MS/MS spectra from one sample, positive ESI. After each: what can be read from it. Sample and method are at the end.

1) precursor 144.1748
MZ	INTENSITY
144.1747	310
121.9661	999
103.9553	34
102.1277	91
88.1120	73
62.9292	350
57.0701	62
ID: Best ion formula, uncertain: C9H22N+. Some main peaks are unassigned, so the spectrum may be mixed. RT 575 s.

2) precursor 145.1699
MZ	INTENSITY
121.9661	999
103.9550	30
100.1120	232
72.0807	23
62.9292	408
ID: Ion C8H21N2+, likely [M+H]+ of C8H20N2; structure open. Some main peaks are unassigned, so the spectrum may be mixed. RT 591 s.

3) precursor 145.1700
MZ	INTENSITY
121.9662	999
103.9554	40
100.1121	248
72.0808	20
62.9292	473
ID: Ion C8H21N2+, likely [M+H]+ of C8H20N2; structure open. Some main peaks are unassigned, so the spectrum may be mixed. RT 583 s.

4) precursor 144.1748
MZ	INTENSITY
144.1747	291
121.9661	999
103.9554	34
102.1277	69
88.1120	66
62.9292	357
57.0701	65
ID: Best ion formula, uncertain: C9H22N+. Some main peaks are unassigned, so the spectrum may be mixed. RT 582 s.

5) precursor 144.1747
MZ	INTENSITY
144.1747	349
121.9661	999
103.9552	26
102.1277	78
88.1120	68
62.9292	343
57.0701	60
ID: Best ion formula, uncertain: C9H22N+. Some main peaks are unassigned, so the spectrum may be mixed. RT 587 s.

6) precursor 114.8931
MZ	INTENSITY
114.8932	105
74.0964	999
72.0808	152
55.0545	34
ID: No confident match or formula. RT 573 s.

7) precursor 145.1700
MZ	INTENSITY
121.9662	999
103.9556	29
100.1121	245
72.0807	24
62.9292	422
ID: Ion C8H21N2+, likely [M+H]+ of C8H20N2; structure open. Some main peaks are unassigned, so the spectrum may be mixed. RT 575 s.

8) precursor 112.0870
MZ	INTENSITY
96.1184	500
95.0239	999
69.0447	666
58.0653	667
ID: Ion C5H10N3+, likely [M+H]+ of C5H9N3; structure open. RT 585 s.

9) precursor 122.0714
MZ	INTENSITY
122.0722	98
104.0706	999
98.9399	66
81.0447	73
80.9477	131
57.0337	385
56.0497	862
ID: By mass alone: 81.0447 C4H5N2+, 57.0337 C3H5O+. RT 574 s.

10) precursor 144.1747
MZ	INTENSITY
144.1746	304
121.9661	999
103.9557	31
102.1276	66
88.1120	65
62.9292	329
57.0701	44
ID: Best ion formula, uncertain: C9H22N+. Some main peaks are unassigned, so the spectrum may be mixed. RT 593 s.

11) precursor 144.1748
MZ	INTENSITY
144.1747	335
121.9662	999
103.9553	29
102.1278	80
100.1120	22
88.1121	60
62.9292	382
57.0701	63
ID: Best ion formula, uncertain: C9H22N+. Some main peaks are unassigned, so the spectrum may be mixed. RT 579 s.

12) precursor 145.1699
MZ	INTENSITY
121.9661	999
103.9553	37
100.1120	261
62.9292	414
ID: Ion C8H21N2+, likely [M+H]+ of C8H20N2; structure open. Some main peaks are unassigned, so the spectrum may be mixed. RT 587 s.

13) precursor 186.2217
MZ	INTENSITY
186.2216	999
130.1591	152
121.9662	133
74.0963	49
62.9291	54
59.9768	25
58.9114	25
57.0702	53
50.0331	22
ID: Composition C12H28N+; not identified further. RT 583 s.

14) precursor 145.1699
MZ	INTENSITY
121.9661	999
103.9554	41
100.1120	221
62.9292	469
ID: Ion C8H21N2+, likely [M+H]+ of C8H20N2; structure open. Some main peaks are unassigned, so the spectrum may be mixed. RT 594 s.

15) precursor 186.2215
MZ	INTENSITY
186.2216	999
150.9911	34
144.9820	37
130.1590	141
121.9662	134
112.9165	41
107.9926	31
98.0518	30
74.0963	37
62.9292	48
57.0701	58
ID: Composition C12H28N+; not identified further. RT 591 s.

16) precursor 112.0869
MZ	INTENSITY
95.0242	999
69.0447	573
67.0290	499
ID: Ion C5H10N3+, likely [M+H]+ of C5H9N3; structure open. Confidence 0.89. RT 589 s.
Assigned peaks: 67.0290 = C3H3N2+ | 69.0447 = C3H5N2+
Ranked candidates for C5H9N3 [M+H]+: 2-(1H-Imidazol-1-yl)ethanamine, NCCn1ccnc1 (0.09) | 1,4-dimethyl-2H-1,3,5-triazine, CC1=NCN(C)C=N1 (0.04) | 1-(2,3-dihydro-1H-imidazol-2-yl)-N-methylmethanimine, CN=CC1NC=CN1 (0.03) | something else (0.84)

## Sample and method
Organism or sample type: Mus musculus
Acquired on: Q Exactive
Material: feces
Strain: C57BL/6J
Method: Q Exactive
Title: Hyperglycemic Gut Antibiotic Resilience
